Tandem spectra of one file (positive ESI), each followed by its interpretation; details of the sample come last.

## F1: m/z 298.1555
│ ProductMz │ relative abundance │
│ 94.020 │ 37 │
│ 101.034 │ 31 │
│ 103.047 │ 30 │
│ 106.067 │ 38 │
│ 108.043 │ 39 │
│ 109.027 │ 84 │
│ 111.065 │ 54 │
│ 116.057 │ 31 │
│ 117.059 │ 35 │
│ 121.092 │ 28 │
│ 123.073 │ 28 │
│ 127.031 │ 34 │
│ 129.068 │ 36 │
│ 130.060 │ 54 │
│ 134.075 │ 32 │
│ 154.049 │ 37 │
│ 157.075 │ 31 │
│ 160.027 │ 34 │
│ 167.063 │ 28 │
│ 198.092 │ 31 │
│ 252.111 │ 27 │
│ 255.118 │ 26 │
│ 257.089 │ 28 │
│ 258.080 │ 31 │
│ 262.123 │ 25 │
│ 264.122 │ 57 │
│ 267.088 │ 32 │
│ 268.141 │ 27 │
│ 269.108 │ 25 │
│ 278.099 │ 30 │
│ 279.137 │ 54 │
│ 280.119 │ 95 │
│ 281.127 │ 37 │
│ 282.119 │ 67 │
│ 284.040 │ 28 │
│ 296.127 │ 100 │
Ion formula probably C17H20N3O2+. Retention time: 9.5 min.

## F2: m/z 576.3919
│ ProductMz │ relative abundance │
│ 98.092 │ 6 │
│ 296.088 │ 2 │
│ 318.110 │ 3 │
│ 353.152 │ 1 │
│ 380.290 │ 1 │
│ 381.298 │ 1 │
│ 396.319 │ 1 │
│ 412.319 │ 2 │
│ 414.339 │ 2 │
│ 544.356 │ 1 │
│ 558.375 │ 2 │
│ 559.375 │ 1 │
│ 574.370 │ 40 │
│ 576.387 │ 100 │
Composition C33H54NO7+; not identified further. Retention time: 9.6 min.

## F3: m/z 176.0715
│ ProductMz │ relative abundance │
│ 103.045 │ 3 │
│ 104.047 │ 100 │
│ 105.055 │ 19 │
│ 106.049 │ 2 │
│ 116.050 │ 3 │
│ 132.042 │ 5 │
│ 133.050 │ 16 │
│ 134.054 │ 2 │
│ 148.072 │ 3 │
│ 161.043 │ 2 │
Ion formula probably C10H10NO2+. A better scan would help confirm this. Some main peaks are unassigned, so the spectrum may be mixed. Retention time: 9.6 min.

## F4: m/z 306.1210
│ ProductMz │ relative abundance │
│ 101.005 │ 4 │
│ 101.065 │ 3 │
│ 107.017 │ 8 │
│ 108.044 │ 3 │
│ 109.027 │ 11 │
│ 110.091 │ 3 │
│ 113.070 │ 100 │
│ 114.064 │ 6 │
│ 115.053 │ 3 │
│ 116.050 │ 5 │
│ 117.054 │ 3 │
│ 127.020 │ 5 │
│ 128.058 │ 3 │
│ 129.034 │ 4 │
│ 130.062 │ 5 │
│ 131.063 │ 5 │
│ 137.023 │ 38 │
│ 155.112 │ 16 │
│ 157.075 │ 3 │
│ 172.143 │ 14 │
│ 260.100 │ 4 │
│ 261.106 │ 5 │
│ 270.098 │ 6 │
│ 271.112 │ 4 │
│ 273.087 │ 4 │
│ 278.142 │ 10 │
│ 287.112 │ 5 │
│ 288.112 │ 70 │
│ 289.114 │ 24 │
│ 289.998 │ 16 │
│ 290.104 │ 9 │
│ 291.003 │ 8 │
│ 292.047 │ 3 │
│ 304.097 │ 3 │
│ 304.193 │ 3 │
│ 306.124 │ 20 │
Ion formula probably C16H17N3NaO2+. This ion alone may not settle the call. Retention time: 9.4 min.

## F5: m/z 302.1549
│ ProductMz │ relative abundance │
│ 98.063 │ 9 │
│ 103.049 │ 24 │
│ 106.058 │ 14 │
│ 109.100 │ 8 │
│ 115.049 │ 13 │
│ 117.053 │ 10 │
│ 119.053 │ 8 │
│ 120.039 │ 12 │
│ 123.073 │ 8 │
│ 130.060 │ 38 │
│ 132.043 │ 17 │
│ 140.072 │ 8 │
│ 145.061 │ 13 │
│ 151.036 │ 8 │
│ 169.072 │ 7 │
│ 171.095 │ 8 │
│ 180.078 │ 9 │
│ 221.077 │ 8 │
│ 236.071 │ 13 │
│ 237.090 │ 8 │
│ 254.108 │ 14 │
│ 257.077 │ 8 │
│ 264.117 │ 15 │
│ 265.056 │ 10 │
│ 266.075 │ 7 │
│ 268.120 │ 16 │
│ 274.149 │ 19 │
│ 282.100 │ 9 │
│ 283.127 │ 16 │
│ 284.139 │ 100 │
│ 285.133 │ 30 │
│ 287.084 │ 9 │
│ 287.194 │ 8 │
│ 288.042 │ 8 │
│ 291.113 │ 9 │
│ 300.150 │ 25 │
Low-mass fragments fit 117.053 C5H9O3+. Retention time: 9.2 min.

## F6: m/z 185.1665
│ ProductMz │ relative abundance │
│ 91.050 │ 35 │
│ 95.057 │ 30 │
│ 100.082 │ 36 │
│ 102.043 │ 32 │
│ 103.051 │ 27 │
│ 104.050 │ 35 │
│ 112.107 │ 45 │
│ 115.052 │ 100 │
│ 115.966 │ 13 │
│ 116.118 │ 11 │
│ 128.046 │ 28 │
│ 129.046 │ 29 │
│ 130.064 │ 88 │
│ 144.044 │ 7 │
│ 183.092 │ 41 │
No confident match or formula. Retention time: 9.4 min.

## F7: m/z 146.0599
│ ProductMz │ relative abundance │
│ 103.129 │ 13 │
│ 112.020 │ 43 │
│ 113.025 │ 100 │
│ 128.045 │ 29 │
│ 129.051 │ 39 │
Composition C9H8NO+; not identified further. Retention time: 9.5 min.

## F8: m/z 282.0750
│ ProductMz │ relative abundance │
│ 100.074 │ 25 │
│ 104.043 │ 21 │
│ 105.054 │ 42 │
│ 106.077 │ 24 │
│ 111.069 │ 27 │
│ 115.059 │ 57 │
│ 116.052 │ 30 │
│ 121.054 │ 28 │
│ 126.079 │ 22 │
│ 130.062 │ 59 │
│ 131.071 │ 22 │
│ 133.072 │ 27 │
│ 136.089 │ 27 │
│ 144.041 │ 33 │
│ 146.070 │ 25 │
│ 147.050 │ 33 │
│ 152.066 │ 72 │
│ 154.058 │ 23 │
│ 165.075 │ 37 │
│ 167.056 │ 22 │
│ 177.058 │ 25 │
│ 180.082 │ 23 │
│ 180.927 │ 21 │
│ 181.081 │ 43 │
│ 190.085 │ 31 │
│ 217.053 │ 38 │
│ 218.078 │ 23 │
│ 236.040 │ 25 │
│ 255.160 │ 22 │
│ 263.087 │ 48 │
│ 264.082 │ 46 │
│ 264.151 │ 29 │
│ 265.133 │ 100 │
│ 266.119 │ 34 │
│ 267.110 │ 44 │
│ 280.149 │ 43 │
Low-mass fragments fit 146.070 C8H8N3+, 105.054 C4H9O3+. Retention time: 9.1 min.

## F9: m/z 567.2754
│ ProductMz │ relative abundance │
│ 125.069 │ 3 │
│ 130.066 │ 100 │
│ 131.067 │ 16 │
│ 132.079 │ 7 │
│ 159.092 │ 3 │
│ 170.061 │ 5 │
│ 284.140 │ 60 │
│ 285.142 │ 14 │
Composition C32H35N6O4+; not identified further. Retention time: 9.3 min.

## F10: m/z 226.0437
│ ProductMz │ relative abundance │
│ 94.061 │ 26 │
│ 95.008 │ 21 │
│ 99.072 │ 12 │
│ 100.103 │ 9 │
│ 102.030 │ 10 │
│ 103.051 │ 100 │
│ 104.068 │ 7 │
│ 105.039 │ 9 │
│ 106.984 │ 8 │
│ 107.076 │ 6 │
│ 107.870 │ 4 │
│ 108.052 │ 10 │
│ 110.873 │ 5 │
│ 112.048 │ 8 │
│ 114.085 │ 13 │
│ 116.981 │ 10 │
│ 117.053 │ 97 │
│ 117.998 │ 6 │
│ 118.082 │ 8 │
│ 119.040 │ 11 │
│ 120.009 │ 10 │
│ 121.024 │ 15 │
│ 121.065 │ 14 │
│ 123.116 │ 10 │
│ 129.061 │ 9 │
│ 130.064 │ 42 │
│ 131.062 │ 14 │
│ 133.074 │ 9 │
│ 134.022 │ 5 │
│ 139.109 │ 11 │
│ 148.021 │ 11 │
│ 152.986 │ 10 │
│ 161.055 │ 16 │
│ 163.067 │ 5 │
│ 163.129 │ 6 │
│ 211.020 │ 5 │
Unknown. Retention time: 9.6 min.

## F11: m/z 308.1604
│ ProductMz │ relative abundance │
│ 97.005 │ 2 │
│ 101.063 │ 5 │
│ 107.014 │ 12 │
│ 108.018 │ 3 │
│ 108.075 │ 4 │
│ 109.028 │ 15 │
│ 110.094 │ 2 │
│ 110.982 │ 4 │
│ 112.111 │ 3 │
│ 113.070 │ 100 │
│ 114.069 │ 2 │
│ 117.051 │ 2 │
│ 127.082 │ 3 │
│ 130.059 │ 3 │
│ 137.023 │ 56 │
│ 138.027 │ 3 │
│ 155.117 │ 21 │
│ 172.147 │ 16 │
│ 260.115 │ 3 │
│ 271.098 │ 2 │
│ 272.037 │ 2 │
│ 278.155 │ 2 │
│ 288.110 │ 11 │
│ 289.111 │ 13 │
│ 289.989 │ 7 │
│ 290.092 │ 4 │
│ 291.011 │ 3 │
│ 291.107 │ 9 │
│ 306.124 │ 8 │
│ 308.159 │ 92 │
Candidate ion formulas, none certain: C15H22N3O4+ (50% of fragment height). Retention time: 9.4 min.

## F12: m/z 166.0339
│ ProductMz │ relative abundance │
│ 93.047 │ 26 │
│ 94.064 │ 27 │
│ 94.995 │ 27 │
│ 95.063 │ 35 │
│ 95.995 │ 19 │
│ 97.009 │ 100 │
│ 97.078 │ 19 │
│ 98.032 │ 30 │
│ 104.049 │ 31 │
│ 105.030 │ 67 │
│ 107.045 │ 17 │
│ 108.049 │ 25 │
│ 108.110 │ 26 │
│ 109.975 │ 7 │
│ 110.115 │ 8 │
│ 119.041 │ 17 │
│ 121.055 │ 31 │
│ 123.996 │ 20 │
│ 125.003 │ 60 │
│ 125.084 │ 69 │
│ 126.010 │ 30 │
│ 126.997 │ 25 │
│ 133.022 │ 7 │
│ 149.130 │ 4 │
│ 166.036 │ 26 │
Low-mass fragments fit 104.049 C7H6N+. Retention time: 9.5 min.

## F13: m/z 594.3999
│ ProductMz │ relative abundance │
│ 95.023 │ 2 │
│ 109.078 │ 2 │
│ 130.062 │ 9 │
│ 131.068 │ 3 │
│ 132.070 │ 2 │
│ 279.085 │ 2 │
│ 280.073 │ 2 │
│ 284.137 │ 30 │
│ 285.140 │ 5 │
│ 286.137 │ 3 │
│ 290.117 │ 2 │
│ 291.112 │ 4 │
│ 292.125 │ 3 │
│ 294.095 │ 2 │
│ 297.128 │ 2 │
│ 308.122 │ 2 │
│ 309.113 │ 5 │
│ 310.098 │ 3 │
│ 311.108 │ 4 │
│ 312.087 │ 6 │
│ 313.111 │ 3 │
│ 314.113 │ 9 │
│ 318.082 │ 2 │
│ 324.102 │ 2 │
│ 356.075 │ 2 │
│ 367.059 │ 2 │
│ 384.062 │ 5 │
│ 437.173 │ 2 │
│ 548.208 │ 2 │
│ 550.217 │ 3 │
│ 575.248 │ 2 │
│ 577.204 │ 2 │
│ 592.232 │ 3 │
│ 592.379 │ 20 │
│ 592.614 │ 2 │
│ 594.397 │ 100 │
Candidate ion formulas, none certain: C31H57NNaO8+ (80% of fragment height). Retention time: 9.3 min.

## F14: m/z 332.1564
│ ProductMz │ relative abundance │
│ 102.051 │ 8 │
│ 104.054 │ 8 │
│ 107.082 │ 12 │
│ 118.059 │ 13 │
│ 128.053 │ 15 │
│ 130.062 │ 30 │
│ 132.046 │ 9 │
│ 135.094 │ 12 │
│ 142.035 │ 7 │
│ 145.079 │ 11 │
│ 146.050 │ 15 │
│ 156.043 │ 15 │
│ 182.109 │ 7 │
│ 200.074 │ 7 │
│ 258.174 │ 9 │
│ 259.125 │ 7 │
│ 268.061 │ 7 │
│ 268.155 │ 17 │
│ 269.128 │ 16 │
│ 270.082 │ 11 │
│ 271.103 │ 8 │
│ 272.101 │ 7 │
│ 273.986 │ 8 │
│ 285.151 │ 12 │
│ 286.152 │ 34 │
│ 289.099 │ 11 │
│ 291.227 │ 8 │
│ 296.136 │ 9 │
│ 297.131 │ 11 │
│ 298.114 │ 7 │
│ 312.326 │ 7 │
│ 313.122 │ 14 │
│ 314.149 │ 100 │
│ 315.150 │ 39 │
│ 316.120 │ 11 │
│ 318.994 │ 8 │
No annotation. Retention time: 9.4 min.

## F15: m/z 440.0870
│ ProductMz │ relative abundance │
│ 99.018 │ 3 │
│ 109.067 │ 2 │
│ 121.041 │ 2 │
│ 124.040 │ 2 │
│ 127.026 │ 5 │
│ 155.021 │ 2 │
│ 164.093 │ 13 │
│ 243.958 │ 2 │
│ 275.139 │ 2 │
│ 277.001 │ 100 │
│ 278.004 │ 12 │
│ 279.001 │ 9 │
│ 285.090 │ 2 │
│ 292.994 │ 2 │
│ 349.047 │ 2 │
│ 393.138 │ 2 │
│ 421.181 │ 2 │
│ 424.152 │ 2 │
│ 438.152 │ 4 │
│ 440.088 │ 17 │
Candidate ion formulas, none certain: C18H19ClN3O8+ (82% of fragment height). Retention time: 9.2 min.

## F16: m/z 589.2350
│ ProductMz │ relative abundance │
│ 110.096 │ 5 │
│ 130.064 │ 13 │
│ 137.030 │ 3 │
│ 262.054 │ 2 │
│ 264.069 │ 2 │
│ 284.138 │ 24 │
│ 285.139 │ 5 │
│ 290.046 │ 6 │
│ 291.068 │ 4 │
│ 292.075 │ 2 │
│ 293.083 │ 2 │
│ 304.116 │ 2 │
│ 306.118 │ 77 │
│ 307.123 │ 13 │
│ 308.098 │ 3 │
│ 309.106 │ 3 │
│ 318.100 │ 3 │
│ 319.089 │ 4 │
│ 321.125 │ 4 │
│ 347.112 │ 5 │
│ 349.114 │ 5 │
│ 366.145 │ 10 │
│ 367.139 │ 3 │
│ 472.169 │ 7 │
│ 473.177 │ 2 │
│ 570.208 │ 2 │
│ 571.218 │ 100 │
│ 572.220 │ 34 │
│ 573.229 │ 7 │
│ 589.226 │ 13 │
Precursor loses H2O to 571.218. Low-mass fragments fit 130.064 C9H8N+. Retention time: 9.4 min.

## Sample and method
Species: Paracoccus homiensis
Mass spectrometer: micrOTOF-Q II
Study design: Marine bacteria isolates were grown in A1 liquid medium and extracted with ethyl acetate for molecular networking. Isolates are annotated with insecticidal and cytotoxic activity and origin.
Material: bacterial culture extract
Medium: A1 liquid medium
Method: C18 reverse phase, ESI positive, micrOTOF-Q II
Insecticidal activity class: C
Extract: ethyl acetate
Dataset: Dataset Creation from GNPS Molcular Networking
